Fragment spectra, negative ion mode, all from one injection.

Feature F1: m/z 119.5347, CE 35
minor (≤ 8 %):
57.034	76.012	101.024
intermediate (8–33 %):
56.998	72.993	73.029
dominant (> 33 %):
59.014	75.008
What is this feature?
Formula: undetermined. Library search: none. Retention time: 2.9 min.

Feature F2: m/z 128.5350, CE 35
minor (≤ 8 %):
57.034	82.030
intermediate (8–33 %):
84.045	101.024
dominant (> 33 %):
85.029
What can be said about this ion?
Formula: undetermined. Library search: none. Retention time: 3.0 min.

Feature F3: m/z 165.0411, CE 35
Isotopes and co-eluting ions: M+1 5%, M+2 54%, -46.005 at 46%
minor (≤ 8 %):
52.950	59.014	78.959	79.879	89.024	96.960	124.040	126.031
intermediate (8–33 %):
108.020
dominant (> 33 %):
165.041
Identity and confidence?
Ion formula C6H5N4O2-; adduct and structure open. A better scan would help confirm this. Retention time: 2.9 min.
Assigned peaks: m/z 165.041 precursor | m/z 126.031 C4H4N3O2- (loss of C2HN) | m/z 108.020 C4H2N3O- (loss of C2H3NO) | m/z 59.014 C2H3O2-

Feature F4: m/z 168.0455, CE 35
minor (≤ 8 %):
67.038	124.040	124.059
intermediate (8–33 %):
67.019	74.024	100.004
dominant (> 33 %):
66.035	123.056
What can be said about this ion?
By mass alone: 74.024 C2H4NO2-. Formula: undetermined. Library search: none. Retention time: 2.9 min.

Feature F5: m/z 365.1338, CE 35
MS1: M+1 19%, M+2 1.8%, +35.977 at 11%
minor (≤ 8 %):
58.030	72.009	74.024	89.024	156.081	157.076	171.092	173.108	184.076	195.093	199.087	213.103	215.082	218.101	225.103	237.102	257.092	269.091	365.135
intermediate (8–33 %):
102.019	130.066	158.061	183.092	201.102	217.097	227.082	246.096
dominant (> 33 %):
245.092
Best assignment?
Tentatively Tryptophan 2-C-mannoside, NC(Cc1c(C2OC(CO)C(O)C(O)C2O)[nH]c2ccccc12)C(=O)O or a related isomer (C17H22N2O7, [M-H]-). Retention time: 3.0 min.
Assigned peaks: m/z 365.135 precursor | m/z 269.091 C15H13N2O3- (loss of C2H8O4) | m/z 245.092 C13H13N2O3- | m/z 237.102 C15H13N2O- | m/z 227.082 C13H11N2O2- | m/z 217.097 C12H13N2O2- | m/z 215.082 C12H11N2O2- | m/z 201.102 C12H13N2O- | m/z 199.087 C12H11N2O- | m/z 184.076 C12H10NO- | m/z 183.092 C12H11N2- | m/z 173.108 C11H13N2- | m/z 171.092 C11H11N2- | m/z 158.061 C10H8NO- | m/z 130.066 C9H8N- | m/z 102.019 C3H4NO3- | m/z 74.024 C2H4NO2- | m/z 58.030 C2H4NO-
Ranked candidates for C17H22N2O7 [M-H]-: Tryptophan 2-C-mannoside, NC(Cc1c(C2OC(CO)C(O)C(O)C2O)[nH]c2ccccc12)C(=O)O, p=0.39 | O=C(O)C1Cc2c([nH]c3ccccc23)C(C(O)C(O)C(O)C(O)CO)N1, p=0.13 | none of these, p=0.48

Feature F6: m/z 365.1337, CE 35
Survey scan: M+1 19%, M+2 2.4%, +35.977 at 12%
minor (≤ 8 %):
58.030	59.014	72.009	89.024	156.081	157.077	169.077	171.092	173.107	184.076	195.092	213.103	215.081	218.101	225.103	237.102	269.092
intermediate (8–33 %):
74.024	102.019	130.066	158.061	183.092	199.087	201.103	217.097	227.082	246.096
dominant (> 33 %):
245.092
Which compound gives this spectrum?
Tentatively Tryptophan 2-C-mannoside, NC(Cc1c(C2OC(CO)C(O)C(O)C2O)[nH]c2ccccc12)C(=O)O or a related isomer (C17H22N2O7, [M-H]-). Retention time: 2.9 min.
Assigned peaks: m/z 269.092 C15H13N2O3- (loss of C2H8O4) | m/z 245.092 C13H13N2O3- | m/z 227.082 C13H11N2O2- | m/z 217.097 C12H13N2O2- | m/z 215.081 C12H11N2O2- | m/z 213.103 C13H13N2O- | m/z 201.103 C12H13N2O- | m/z 199.087 C12H11N2O- | m/z 184.076 C12H10NO- | m/z 183.092 C12H11N2- | m/z 173.107 C11H13N2- | m/z 158.061 C10H8NO- | m/z 157.077 C10H9N2- | m/z 130.066 C9H8N- | m/z 102.019 C3H4NO3- | m/z 74.024 C2H4NO2- | m/z 58.030 C2H4NO-
Ranked candidates for C17H22N2O7 [M-H]-: Tryptophan 2-C-mannoside, NC(Cc1c(C2OC(CO)C(O)C(O)C2O)[nH]c2ccccc12)C(=O)O, p=0.39 | O=C(O)C1Cc2c([nH]c3ccccc23)C(C(O)C(O)C(O)C(O)CO)N1, p=0.13 | none of these, p=0.48

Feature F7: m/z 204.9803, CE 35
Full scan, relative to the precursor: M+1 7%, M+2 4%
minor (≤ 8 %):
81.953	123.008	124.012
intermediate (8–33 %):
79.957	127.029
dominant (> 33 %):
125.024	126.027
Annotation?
C6H5O6S-; most likely C6H6O6S as [M-H]-. No structure assigned. Retention time: 2.9 min.
Assigned peaks: m/z 125.024 C6H5O3- (loss of SO3)
Ranked candidates for C6H6O6S [M-H]-: Pyrogallol-1-O-sulphate, O=S(=O)(O)Oc1cccc(O)c1O, p=0.05 | Pyrogallol-2-O-sulfate, O=S(=O)(O)Oc1c(O)cccc1O, p=0.05 | 4-hydroxycatechol sulfate, O=S(=O)(O)Oc1cc(O)ccc1O, p=0.05 | (3,4-dihydroxyphenyl) hydrogen sulfate, O=S(=O)(O)Oc1ccc(O)c(O)c1 (in silico), p=0.03 | none of these, p=0.82

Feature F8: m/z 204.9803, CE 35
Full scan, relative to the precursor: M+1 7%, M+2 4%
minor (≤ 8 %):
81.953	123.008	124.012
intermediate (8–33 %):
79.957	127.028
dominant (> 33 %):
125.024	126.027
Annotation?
C6H5O6S-; most likely C6H6O6S as [M-H]-. No structure assigned. Much of the strong signal is not assigned to this ion. Retention time: 2.9 min.

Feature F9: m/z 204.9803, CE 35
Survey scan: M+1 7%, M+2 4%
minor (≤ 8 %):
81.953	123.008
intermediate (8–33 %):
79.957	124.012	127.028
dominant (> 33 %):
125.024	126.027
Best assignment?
C6H5O6S-; most likely C6H6O6S as [M-H]-. No structure assigned. Much of the strong signal is not assigned to this ion. Retention time: 3.0 min.

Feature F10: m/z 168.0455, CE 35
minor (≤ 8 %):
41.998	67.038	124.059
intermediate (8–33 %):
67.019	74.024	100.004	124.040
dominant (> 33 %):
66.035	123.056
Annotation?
By mass alone: 74.024 C2H4NO2-. Formula: undetermined. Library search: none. Retention time: 3.0 min.

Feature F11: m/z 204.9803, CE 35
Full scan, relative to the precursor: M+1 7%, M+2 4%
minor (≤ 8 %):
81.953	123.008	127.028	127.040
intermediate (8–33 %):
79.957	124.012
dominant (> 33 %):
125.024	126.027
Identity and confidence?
C6H5O6S-; most likely C6H6O6S as [M-H]-. No structure assigned. Much of the strong signal is not assigned to this ion. Retention time: 3.0 min.

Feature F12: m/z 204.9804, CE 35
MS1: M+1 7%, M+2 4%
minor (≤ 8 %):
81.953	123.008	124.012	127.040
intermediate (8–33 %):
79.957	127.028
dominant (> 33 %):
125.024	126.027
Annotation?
C6H5O6S-; most likely C6H6O6S as [M-H]-. No structure assigned. Much of the strong signal is not assigned to this ion. Retention time: 3.0 min.

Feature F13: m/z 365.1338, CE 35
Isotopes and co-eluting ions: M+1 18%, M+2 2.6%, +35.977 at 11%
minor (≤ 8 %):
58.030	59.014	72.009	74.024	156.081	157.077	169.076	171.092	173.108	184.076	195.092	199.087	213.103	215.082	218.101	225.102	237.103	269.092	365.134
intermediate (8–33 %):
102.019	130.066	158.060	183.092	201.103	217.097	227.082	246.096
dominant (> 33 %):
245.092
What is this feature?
Tentatively Tryptophan 2-C-mannoside, NC(Cc1c(C2OC(CO)C(O)C(O)C2O)[nH]c2ccccc12)C(=O)O or a related isomer (C17H22N2O7, [M-H]-). Retention time: 3.0 min.
Assigned peaks: m/z 365.134 precursor | m/z 269.092 C15H13N2O3- (loss of C2H8O4) | m/z 245.092 C13H13N2O3- | m/z 227.082 C13H11N2O2- | m/z 217.097 C12H13N2O2- | m/z 215.082 C12H11N2O2- | m/z 201.103 C12H13N2O- | m/z 199.087 C12H11N2O- | m/z 184.076 C12H10NO- | m/z 183.092 C12H11N2- | m/z 173.108 C11H13N2- | m/z 158.060 C10H8NO- | m/z 157.077 C10H9N2- | m/z 156.081 C11H10N- | m/z 130.066 C9H8N- | m/z 102.019 C3H4NO3- | m/z 74.024 C2H4NO2- | m/z 58.030 C2H4NO-
Ranked candidates for C17H22N2O7 [M-H]-: Tryptophan 2-C-mannoside, NC(Cc1c(C2OC(CO)C(O)C(O)C2O)[nH]c2ccccc12)C(=O)O, p=0.39 | O=C(O)C1Cc2c([nH]c3ccccc23)C(C(O)C(O)C(O)C(O)CO)N1, p=0.13 | none of these, p=0.48

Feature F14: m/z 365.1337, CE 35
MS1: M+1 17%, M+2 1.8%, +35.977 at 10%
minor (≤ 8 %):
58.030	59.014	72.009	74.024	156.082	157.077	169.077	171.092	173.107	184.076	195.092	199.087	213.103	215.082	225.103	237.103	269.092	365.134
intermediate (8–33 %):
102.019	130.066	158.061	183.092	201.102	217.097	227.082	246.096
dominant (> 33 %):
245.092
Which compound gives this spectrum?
Tentatively Tryptophan 2-C-mannoside, NC(Cc1c(C2OC(CO)C(O)C(O)C2O)[nH]c2ccccc12)C(=O)O or a related isomer (C17H22N2O7, [M-H]-). Retention time: 2.9 min.
Assigned peaks: m/z 365.134 precursor | m/z 269.092 C15H13N2O3- (loss of C2H8O4) | m/z 245.092 C13H13N2O3- | m/z 227.082 C13H11N2O2- | m/z 217.097 C12H13N2O2- | m/z 215.082 C12H11N2O2- | m/z 213.103 C13H13N2O- | m/z 201.102 C12H13N2O- | m/z 199.087 C12H11N2O- | m/z 184.076 C12H10NO- | m/z 183.092 C12H11N2- | m/z 173.107 C11H13N2- | m/z 158.061 C10H8NO- | m/z 130.066 C9H8N- | m/z 102.019 C3H4NO3- | m/z 74.024 C2H4NO2- | m/z 58.030 C2H4NO-
Ranked candidates for C17H22N2O7 [M-H]-: Tryptophan 2-C-mannoside, NC(Cc1c(C2OC(CO)C(O)C(O)C2O)[nH]c2ccccc12)C(=O)O, p=0.39 | O=C(O)C1Cc2c([nH]c3ccccc23)C(C(O)C(O)C(O)C(O)CO)N1, p=0.13 | none of these, p=0.48

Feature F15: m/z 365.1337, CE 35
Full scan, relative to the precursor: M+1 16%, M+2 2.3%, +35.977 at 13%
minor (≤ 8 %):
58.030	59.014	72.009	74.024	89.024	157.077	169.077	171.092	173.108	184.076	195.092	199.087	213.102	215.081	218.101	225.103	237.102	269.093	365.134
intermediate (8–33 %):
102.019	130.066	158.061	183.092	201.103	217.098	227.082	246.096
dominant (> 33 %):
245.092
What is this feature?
Tentatively Tryptophan 2-C-mannoside, NC(Cc1c(C2OC(CO)C(O)C(O)C2O)[nH]c2ccccc12)C(=O)O or a related isomer (C17H22N2O7, [M-H]-). Retention time: 3.0 min.
Assigned peaks: m/z 365.134 precursor | m/z 269.093 C15H13N2O3- (loss of C2H8O4) | m/z 245.092 C13H13N2O3- | m/z 237.102 C15H13N2O- | m/z 227.082 C13H11N2O2- | m/z 217.098 C12H13N2O2- | m/z 215.081 C12H11N2O2- | m/z 213.102 C13H13N2O- | m/z 201.103 C12H13N2O- | m/z 199.087 C12H11N2O- | m/z 183.092 C12H11N2- | m/z 173.108 C11H13N2- | m/z 171.092 C11H11N2- | m/z 158.061 C10H8NO- | m/z 157.077 C10H9N2- | m/z 130.066 C9H8N- | m/z 102.019 C3H4NO3- | m/z 74.024 C2H4NO2- | m/z 58.030 C2H4NO-
Ranked candidates for C17H22N2O7 [M-H]-: Tryptophan 2-C-mannoside, NC(Cc1c(C2OC(CO)C(O)C(O)C2O)[nH]c2ccccc12)C(=O)O, p=0.39 | O=C(O)C1Cc2c([nH]c3ccccc23)C(C(O)C(O)C(O)C(O)CO)N1, p=0.13 | none of these, p=0.48

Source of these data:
Mass spectrometer: Thermo Orbitrap Exploris 480
This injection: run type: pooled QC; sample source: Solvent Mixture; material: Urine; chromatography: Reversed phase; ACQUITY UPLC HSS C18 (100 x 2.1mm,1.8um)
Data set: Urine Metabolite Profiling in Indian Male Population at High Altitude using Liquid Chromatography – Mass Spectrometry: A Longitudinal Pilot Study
